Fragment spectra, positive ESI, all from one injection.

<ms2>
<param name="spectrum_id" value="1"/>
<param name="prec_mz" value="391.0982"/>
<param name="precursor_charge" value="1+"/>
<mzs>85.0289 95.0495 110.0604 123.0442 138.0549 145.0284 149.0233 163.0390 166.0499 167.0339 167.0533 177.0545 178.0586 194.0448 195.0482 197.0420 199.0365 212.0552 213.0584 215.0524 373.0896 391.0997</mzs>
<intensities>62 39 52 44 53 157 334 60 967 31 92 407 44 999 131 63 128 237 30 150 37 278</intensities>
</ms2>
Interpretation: Fragment formulas: 177.0545 C10H9O3+, 149.0233 C8H5O3+. Composition C17H20NaO9+; not identified further. Some main peaks are unassigned, so the spectrum may be mixed. RT = 1.8 min

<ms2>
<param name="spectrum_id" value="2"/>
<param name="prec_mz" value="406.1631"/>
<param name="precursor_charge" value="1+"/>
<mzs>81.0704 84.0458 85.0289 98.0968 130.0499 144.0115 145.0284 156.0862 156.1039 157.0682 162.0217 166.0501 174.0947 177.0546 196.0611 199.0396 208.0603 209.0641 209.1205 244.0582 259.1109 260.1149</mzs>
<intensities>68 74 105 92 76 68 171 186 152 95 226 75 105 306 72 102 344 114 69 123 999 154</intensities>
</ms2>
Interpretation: Likely formula C16H27N3O7S ([M+H]+, ion C16H28N3O7S+). A better scan would help confirm this. (p = 0.80). RT = 1.8 min.
Candidates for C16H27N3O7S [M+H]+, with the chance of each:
27% CCCC(CC=O)SCC(NC(=O)CCC(N)C(=O)O)C(=O)NCC(=O)O
73% not listed

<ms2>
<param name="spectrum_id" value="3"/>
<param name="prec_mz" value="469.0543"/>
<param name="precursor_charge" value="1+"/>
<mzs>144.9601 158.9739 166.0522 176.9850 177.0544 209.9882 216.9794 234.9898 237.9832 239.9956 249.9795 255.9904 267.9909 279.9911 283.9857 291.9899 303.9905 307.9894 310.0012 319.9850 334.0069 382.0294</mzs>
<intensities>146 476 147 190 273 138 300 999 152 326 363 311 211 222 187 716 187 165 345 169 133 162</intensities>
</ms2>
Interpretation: Likely metal adduct ion. (p = 0.52). RT = 1.9 min

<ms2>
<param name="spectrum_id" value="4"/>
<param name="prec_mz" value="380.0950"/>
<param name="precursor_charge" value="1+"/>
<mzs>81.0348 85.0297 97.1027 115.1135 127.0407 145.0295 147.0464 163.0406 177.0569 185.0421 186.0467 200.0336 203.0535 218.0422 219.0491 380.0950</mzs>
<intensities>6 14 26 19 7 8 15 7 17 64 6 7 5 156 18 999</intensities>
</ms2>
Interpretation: Main product ions: 218.0422 C9H9NNaO4+, 185.0421 C6H10NaO5+, 145.0295 C9H5O2+. Tentatively HMBOA + O-Hex, COc1ccc2c(c1)OC(OC1OC(CO)C(O)C(O)C1O)C(=O)N2 or a related isomer (C15H19NO9, [M+Na]+). (p = 0.67). RT = 1.9 min.
Candidates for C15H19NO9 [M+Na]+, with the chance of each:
67% HMBOA + O-Hex, COc1ccc2c(c1)OC(OC1OC(CO)C(O)C(O)C1O)C(=O)N2
8% cyclo-dopa 5-O-glucoside, O=C(O)C1Cc2cc(OC3OC(CO)C(O)C(O)C3O)c(O)cc2N1
3% O=C1Nc2ccc(CO)cc2OC1OC1OC(CO)C(O)C(O)C1O
22% not listed

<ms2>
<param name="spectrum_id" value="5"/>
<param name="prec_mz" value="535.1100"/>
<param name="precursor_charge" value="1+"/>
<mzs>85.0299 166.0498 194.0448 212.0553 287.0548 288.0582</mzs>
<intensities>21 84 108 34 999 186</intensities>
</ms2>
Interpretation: Tentative composition C24H23O14+. A better scan would help confirm this. (p = 0.78). RT = 1.9 min

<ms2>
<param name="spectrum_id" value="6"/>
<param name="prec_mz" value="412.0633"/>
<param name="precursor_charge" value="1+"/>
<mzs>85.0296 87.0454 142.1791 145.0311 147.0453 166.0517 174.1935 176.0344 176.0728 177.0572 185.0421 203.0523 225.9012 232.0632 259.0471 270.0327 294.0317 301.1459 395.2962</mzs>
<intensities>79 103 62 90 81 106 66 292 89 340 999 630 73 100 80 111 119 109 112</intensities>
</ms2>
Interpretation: Tentative composition C15H19KNO10+. This ion alone may not settle the call. RT = 1.9 min

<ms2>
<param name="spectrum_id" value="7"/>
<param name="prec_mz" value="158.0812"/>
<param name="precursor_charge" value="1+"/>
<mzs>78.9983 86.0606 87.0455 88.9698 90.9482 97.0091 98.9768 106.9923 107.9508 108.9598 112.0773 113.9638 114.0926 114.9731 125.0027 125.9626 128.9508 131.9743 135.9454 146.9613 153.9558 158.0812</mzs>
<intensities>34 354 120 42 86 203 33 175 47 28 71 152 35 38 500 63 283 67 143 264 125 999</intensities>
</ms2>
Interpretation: Composition C7H12NO3+; not identified further. This ion alone may not settle the call. Some main peaks are unassigned, so the spectrum may be mixed. RT = 1.9 min

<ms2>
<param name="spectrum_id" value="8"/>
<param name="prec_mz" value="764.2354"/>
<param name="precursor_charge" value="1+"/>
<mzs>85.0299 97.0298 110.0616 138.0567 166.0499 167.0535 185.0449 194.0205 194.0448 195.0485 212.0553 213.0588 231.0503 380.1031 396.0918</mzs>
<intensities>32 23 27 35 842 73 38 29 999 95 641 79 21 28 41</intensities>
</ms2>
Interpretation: [2M+NH4]+ of C15H19NO10; probably DIMBOA + O-Hex, COc1ccc2c(c1)OC(OC1OC(CO)C(O)C(O)C1O)C(=O)N2O or a near isomer. This ion alone may not settle the call. (p = 0.76). RT = 1.9 min

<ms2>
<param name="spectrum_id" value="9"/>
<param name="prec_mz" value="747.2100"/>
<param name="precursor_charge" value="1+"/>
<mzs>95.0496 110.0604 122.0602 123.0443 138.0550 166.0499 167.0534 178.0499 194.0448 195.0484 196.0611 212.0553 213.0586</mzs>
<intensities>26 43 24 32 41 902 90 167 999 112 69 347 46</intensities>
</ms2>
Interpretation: Peaks explained: 212.0553 C9H10NO5+, 194.0448 C9H8NO4+, 178.0499 C9H8NO3+, 166.0499 C8H8NO3+. Tentative composition C30H39N2O20+. (p = 0.88). RT = 2.0 min.
Candidates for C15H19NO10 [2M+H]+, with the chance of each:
30% DIMBOA + O-Hex, COc1ccc2c(c1)OC(OC1OC(CO)C(O)C(O)C1O)C(=O)N2O
70% not listed

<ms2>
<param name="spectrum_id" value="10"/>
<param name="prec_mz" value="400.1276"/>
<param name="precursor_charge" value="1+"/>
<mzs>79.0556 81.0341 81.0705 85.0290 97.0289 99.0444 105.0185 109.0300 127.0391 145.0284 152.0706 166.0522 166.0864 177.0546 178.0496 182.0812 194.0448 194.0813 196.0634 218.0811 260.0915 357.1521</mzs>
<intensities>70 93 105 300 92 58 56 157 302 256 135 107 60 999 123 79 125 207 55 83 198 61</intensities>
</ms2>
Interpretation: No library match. No confident formula. Fragments with one fitting formula: 127.0391 C6H7O3+, 97.0289 C5H5O2+, 85.0290 C4H5O2+, 81.0705 C6H9+, 81.0341 C5H5O+. RT = 2.0 min

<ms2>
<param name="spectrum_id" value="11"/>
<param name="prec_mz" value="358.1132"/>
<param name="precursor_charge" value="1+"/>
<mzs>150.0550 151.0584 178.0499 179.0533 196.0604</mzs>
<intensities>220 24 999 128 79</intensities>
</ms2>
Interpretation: Fragment formulas: 196.0604 C9H10NO4+, 178.0499 C9H8NO3+, 150.0550 C8H8NO2+. [M+H]+ of C15H19NO9; probably HMBOA + O-Hex, COc1ccc2c(c1)OC(OC1OC(CO)C(O)C(O)C1O)C(=O)N2 or a near isomer. (p = 0.75). RT = 2.0 min.
Candidates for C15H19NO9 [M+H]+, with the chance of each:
75% HMBOA + O-Hex, COc1ccc2c(c1)OC(OC1OC(CO)C(O)C(O)C1O)C(=O)N2
3% COc1ccc2c(c1)OC(C1OC(CO)C(O)C(O)C1O)C(=O)N2O
22% not listed

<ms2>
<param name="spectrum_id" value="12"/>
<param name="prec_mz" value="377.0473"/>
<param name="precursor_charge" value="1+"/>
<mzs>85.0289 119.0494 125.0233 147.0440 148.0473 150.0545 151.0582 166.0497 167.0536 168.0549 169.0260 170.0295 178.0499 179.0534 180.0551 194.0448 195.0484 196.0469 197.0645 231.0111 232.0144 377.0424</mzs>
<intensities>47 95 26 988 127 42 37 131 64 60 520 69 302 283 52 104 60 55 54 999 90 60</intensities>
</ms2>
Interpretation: Main product ions: 231.0111 C6H8NaO8+, 169.0260 C9H6NaO2+, 147.0440 C9H7O2+. Tentatively O=C(O)CC(O)(C(=O)O)C(OC(=O)C=Cc1ccc(O)cc1)C(=O)O (C15H14O10, [M+Na]+). (p = 0.58). RT = 2.0 min.
Candidates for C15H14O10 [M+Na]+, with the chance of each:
58% O=C(O)CC(O)(C(=O)O)C(OC(=O)C=Cc1ccc(O)cc1)C(=O)O
42% not listed

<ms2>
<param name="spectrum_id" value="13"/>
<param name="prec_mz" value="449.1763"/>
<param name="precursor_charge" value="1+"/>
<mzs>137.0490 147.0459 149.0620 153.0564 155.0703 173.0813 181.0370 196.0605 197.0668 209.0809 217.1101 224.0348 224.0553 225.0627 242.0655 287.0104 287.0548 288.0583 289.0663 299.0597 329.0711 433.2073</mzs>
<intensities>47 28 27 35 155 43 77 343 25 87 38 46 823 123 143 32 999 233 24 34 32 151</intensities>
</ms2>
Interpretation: Fragments: 287.0548 C15H11O6+, 224.0553 C10H10NO5+. Tentative composition C18H29N2O11+. (p = 0.68). RT = 2.0 min

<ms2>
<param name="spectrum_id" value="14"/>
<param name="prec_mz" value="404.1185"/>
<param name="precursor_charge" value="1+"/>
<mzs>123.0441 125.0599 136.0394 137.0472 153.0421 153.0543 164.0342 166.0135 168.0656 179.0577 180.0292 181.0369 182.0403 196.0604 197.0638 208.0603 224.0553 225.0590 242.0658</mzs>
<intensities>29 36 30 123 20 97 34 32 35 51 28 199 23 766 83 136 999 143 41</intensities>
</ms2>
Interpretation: Peaks explained: 242.0658 C10H12NO6+, 224.0553 C10H10NO5+, 208.0603 C10H10NO4+, 196.0604 C9H10NO4+, 153.0543 C8H9O3+. Tentatively COc1ccc2c(c1OC)OC(OC1OC(CO)C(O)C(O)C1O)C(=O)N2O or a related isomer (C16H21NO11, [M+H]+). (p = 0.58). RT = 2.0 min.
Candidates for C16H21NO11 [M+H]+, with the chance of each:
58% COc1ccc2c(c1OC)OC(OC1OC(CO)C(O)C(O)C1O)C(=O)N2O
3% COc1cc2c(cc1OC)N(O)C(=O)C(OC1OC(CO)C(O)C(O)C1O)O2 (in silico)
39% not listed

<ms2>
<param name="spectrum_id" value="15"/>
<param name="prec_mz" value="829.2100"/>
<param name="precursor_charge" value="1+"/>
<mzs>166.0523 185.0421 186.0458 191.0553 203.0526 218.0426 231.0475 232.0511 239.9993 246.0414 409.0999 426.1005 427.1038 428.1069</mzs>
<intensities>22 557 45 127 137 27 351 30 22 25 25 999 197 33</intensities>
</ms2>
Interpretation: Tentative composition C32H42N2NaO22+. (p = 0.54). RT = 2.1 min

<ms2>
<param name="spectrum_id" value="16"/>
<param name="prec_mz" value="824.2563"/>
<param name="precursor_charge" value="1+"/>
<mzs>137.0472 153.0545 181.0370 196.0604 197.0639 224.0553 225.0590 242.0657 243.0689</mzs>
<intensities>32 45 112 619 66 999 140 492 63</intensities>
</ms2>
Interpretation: Likely formula C16H21NO11 ([2M+NH4]+, ion C32H46N3O22+). This ion alone may not settle the call. (p = 0.81). RT = 2.1 min

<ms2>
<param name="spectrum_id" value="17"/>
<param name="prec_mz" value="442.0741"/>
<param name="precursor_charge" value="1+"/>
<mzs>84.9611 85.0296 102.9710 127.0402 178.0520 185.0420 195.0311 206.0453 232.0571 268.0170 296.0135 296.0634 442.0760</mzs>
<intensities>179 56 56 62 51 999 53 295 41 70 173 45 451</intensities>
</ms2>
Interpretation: Tentative composition C16H21KNO11+. This ion alone may not settle the call. RT = 2.1 min

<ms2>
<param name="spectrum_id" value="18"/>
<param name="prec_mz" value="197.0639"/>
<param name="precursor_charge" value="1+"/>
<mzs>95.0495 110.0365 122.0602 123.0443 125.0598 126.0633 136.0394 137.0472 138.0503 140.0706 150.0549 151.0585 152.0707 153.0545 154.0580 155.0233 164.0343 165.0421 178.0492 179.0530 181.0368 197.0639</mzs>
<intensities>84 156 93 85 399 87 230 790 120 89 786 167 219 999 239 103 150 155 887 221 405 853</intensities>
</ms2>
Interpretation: Likely formula C9H9NO4 ([M+H]+, ion C9H10NO4+). What was isolated is the M+1 isotope of that ion. (p = 0.92). RT = 2.1 min

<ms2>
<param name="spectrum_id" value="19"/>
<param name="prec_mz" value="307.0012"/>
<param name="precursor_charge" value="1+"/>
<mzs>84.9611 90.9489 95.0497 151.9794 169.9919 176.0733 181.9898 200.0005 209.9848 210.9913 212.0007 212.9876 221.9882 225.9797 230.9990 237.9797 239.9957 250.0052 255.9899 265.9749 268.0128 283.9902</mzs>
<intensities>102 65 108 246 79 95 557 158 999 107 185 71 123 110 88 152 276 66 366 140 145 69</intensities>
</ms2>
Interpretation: Probably not a sample metabolite as such: iron adduct ion, FeC11H11N2O5+. (p = 0.84). RT = 2.2 min

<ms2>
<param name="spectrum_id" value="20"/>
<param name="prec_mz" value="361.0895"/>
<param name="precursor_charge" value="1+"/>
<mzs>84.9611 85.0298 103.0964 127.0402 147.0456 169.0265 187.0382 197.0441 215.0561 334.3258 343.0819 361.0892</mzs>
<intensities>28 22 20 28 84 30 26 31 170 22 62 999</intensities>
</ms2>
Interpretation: Composition C16H18NaO8+; not identified further. A better scan would help confirm this. RT = 2.2 min

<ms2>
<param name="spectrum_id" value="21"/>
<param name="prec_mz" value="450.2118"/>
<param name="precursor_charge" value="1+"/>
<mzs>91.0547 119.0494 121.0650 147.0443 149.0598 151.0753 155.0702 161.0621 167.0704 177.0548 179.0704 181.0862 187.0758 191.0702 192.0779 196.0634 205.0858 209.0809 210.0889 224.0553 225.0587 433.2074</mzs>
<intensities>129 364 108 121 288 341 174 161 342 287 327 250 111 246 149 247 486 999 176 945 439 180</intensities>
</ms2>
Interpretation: Composition C23H32NO8+; not identified further. A better scan would help confirm this. (p = 0.91). RT = 2.2 min

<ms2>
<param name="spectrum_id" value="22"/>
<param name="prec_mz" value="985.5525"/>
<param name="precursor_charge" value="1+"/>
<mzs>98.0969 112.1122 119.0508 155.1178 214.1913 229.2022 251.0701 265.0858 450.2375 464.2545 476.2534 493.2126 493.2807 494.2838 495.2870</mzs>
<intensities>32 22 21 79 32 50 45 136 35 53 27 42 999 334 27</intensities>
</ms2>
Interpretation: Fragment formulas: 464.2545 C27H34N3O4+, 251.0701 C16H11O3+, 229.2022 C11H25N4O+, 155.1178 C8H15N2O+. Tentative composition C56H73N8O8+. (p = 0.62). RT = 2.2 min

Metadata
Sample origin: Zea mays
MS platform: Q-Exactive
Method: Q-Exactive LC-MS/MS
Health: healthy
Project: 3D-Maize I
Accession: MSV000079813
